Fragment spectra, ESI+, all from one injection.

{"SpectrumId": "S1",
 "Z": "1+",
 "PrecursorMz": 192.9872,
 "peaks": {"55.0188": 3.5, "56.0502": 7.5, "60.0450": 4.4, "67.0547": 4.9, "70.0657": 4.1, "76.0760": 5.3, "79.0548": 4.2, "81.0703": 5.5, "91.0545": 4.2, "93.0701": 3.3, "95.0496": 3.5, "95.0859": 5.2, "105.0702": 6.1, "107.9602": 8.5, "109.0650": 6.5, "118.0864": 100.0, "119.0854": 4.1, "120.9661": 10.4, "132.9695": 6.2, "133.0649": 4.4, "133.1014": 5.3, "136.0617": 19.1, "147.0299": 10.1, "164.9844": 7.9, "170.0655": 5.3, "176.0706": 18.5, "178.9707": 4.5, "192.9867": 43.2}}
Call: No annotation. Retention 0.4 min.

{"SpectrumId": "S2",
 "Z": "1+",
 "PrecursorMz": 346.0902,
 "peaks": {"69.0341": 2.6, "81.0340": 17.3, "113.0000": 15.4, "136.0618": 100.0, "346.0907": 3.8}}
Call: Tentatively COP(=O)(O)OC1CC(n2cnc3c(N)ncnc32)OC1CO or a related isomer (C11H16N5O6P, [M+H]+). Retention 0.4 min.
Candidates for C11H16N5O6P [M+H]+, with the chance of each: COP(=O)(O)OC1CC(n2cnc3c(N)ncnc32)OC1CO (41%); COP(=O)(O)OCC1OC(n2cnc3c(N)ncnc32)CC1O (6%); not listed (53%)
Fragment ions: 346.0907: C11H17N5O6P+ precursor; 113.0000: CH6O4P+; 81.0340: C5H5O+

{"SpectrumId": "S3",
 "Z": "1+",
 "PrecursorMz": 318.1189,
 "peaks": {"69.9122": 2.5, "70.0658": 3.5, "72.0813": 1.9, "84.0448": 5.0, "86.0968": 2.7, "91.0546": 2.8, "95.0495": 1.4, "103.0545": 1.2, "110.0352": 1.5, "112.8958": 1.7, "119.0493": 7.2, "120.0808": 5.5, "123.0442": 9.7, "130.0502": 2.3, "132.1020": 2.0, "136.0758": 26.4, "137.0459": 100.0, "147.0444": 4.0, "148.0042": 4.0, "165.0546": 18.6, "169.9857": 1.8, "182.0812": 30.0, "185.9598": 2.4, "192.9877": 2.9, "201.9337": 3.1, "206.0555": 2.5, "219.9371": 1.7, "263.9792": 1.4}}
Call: Small ions: 120.0808 C8H10N+, 84.0448 C4H6NO+. Candidate ion formulas, none certain: C14H24NO3S2+, score 0.25. Retention 0.4 min.

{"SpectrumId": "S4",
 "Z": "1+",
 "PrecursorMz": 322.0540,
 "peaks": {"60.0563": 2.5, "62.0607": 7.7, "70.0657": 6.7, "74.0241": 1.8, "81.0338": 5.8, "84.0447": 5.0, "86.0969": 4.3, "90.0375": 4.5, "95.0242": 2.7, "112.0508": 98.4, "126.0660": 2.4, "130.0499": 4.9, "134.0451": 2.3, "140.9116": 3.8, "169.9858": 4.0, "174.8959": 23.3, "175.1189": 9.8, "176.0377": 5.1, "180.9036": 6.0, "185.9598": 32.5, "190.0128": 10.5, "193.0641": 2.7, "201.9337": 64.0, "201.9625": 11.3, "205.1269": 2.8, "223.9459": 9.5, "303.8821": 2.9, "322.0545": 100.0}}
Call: Precursor loses C5H8O4 to 190.0128. Small ions: 130.0499 C5H8NO3+, 112.0508 C4H6N3O+, 84.0447 C4H6NO+, 81.0338 C5H5O+, 70.0657 C4H8N+, 62.0607 C2H8NO+. Retention 0.4 min.

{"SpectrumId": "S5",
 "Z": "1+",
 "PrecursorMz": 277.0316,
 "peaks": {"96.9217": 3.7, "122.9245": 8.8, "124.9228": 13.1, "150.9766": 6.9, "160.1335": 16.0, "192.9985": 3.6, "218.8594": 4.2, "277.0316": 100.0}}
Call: Likely inorganic or metal-containing ion. This scan alone may not settle the call. Retention 0.3 min.

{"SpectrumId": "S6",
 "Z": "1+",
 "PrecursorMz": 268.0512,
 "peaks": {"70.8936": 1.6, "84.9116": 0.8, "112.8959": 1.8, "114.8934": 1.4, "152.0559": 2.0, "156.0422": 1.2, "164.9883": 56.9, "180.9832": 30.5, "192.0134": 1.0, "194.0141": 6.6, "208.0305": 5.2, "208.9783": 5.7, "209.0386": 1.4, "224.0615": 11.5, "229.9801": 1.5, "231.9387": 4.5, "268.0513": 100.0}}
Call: Likely Ergothioneine, C[N+](C)(C)C(Cc1cnc([S-])[nH]1)C(=O)O (C9H15N3O2S, [M+K]+). Likely class: Carboxylic acids and derivatives. Another ion of the same compound would help confirm this. Retention 0.3 min.
Fragment ions: 268.0513: C9H15KN3O2S+ precursor; 224.0615: C8H15KN3S+ (loss of CO2); 208.9783: C6H6KN2O2S+ (piece *C(Cc1cnc([S-])[nH]1)C(=O)O); 208.0305: C7H11KN3S+ (loss of C2H4O2); 180.9832: C5H6KN2OS+ (loss of C4H9NO); 164.9883: C5H6KN2S+

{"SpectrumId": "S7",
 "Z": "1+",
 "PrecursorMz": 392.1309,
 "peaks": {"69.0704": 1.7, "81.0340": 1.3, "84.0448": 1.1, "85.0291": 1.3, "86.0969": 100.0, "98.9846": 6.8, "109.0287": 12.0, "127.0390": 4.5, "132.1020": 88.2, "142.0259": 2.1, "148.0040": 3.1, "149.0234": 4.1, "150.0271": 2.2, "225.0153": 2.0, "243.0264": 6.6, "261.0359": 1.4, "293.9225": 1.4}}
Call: Small ions: 86.0969 C5H12N+. Often a marker: 86.0969 (leucine or isoleucine immonium); isomers are possible. Candidate ion formulas, none certain: C17H23NNaO8+, score 0.38. Retention 0.4 min.

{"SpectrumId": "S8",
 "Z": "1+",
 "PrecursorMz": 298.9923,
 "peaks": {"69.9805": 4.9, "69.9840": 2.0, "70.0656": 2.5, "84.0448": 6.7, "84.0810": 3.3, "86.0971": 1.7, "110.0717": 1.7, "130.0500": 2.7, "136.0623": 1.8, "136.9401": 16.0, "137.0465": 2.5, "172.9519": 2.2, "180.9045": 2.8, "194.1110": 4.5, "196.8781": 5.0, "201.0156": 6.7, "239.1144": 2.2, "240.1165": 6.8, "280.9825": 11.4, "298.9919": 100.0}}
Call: Precursor loses H2O to 280.9825, H3PO4 to 201.0156, C6H10O5 to 136.9401. Small ions: 86.0971 C5H12N+, 84.0810 C5H10N+, 84.0448 C4H6NO+, 70.0656 C4H8N+. Often a marker: 84.0810 (lysine or pipecolate immonium), 84.0448 (glutamate or glutamine fragment), 70.0656 (proline immonium); isomers are possible. Retention 0.4 min.

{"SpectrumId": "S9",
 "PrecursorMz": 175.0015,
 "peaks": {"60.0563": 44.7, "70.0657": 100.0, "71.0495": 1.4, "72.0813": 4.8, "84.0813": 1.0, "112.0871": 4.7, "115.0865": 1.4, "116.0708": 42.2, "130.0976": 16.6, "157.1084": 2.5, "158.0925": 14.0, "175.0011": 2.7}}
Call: Not annotated. Retention 0.3 min.

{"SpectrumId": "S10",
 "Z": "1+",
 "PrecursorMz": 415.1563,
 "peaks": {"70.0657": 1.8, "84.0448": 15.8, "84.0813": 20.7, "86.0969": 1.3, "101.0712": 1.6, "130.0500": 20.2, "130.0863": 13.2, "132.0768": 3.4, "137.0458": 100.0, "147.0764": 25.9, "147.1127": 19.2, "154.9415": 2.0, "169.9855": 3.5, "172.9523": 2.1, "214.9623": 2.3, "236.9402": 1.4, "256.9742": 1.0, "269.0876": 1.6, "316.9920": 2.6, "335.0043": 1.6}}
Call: Small ions: 147.1127 C6H15N2O2+, 147.0764 C5H11N2O3+, 130.0500 C5H8NO3+, 84.0813 C5H10N+, 84.0448 C4H6NO+. Often a marker: 84.0813 (lysine or pipecolate immonium), 84.0448 (glutamate or glutamine fragment); isomers are possible. Candidate ion formulas, none certain: C15H23N6O8+, score 0.23. Retention 0.4 min.

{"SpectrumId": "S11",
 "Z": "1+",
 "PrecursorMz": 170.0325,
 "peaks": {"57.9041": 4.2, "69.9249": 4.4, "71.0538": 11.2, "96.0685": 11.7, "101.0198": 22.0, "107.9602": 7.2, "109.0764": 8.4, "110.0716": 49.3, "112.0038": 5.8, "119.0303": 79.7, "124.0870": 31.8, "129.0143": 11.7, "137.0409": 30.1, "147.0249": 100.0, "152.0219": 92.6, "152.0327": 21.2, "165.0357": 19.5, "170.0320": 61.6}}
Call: Ion formula probably C4H9KN3O2+. Another ion of the same compound would help confirm this. Retention 0.3 min.

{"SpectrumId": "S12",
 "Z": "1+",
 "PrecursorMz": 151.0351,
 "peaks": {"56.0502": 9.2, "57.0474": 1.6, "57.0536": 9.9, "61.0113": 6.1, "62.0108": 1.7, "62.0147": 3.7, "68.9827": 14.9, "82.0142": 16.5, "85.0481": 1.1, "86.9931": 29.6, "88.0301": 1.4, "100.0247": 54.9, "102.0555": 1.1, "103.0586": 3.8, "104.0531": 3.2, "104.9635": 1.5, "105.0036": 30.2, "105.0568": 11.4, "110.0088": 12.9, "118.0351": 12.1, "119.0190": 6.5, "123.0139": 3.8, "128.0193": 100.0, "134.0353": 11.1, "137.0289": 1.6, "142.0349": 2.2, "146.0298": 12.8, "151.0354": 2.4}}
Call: Probably not a sample metabolite as such: magnesium adduct ion, MgC5H7N2O2+. Retention 0.3 min.

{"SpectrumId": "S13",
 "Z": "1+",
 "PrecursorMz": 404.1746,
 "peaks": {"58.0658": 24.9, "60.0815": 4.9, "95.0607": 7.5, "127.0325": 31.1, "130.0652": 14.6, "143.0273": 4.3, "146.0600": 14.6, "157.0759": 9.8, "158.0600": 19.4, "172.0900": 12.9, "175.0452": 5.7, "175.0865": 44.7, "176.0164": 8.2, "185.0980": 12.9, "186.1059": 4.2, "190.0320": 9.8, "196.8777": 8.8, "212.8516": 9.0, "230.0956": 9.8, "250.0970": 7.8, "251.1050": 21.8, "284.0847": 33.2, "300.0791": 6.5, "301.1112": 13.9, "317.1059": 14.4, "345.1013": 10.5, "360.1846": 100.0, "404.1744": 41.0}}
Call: Small ions: 157.0759 C10H9N2+, 130.0652 C9H8N+, 95.0607 C5H7N2+, 58.0658 C3H8N+. Candidate ion formulas, none certain: C19H26N5O3S+, score 0.18. Retention 0.3 min.

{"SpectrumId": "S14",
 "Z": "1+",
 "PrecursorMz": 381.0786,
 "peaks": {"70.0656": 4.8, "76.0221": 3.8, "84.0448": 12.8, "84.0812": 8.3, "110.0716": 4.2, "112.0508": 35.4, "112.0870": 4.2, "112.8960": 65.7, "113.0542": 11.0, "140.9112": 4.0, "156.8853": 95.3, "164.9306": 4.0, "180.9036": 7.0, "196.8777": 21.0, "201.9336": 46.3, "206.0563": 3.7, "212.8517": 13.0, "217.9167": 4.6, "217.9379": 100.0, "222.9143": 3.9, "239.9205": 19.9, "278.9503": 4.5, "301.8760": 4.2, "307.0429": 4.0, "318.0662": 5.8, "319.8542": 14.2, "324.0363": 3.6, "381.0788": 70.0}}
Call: Small ions: 112.0508 C4H6N3O+, 84.0812 C5H10N+, 84.0448 C4H6NO+. Retention 0.3 min.

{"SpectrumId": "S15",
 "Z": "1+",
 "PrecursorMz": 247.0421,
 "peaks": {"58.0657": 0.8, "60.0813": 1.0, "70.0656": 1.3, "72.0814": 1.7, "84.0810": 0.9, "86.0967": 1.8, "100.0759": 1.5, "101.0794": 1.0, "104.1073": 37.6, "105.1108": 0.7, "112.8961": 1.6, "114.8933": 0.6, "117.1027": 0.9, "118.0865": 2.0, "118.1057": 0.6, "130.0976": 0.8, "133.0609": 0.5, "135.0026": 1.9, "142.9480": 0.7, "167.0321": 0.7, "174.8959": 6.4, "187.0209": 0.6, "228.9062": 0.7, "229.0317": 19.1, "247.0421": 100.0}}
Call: Composition C7H12NaO8+; not identified further. This scan alone may not settle the call. Retention 0.3 min.

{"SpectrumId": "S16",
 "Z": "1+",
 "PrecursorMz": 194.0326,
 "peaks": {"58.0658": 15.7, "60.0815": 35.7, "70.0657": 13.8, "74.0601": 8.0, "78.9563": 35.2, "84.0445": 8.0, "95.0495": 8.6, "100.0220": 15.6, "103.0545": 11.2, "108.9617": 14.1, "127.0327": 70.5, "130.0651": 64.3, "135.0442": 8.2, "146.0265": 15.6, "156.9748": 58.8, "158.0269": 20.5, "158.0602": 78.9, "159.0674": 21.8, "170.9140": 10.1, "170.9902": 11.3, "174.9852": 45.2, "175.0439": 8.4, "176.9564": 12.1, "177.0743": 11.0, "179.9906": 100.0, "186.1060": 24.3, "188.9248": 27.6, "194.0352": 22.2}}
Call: Ion formula probably C6H9KN3O2+. Another ion of the same compound would help confirm this. Much of the strong signal is not assigned to this ion. Retention 0.3 min.

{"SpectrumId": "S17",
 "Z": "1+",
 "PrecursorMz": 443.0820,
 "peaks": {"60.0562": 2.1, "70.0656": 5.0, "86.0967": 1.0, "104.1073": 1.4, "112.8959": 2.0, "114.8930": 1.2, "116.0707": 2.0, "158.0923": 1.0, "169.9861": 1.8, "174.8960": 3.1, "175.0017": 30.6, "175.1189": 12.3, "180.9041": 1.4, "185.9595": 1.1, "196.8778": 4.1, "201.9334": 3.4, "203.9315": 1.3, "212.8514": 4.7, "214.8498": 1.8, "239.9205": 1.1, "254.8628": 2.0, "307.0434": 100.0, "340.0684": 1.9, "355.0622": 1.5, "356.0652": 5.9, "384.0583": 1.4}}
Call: Small ions: 70.0656 C4H8N+. Retention 0.3 min.

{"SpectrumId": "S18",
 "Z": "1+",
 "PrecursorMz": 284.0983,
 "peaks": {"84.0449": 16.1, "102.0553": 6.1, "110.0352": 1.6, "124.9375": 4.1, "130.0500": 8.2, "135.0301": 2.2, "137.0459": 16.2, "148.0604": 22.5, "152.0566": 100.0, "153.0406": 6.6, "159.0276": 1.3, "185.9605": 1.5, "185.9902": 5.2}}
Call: [M+H]+ of C10H13N5O5; best candidate, uncertain: Guanosine, Nc1nc2c(ncn2C2OC(CO)C(O)C2O)c(=O)[nH]1. Retention 0.3 min.
Candidates for C10H13N5O5 [M+H]+, with the chance of each: Guanosine, Nc1nc2c(ncn2C2OC(CO)C(O)C2O)c(=O)[nH]1 (70%); not listed (30%)
Fragment ions: 153.0406: C5H5N4O2+; 152.0566: C5H6N5O+; 148.0604: C5H10NO4+; 137.0459: C5H5N4O+; 130.0500: C5H8NO3+; 102.0553: C4H8NO2+; 84.0449: C4H6NO+

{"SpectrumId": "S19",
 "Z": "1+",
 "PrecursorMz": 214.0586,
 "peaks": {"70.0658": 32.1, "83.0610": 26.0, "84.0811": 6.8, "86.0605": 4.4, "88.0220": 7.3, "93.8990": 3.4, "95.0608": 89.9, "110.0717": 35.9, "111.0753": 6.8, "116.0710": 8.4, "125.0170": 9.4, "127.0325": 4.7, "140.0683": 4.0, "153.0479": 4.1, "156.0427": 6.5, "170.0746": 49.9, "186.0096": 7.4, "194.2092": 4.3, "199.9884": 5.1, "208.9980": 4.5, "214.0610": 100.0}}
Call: Small ions: 95.0608 C5H7N2+, 83.0610 C4H7N2+. Retention 0.3 min.

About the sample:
Source: Golden Syrian hamster
Instrument: Q Exactive Plus
Material: spleen
Treatment: no antibiotics
Health: uninfected
Method: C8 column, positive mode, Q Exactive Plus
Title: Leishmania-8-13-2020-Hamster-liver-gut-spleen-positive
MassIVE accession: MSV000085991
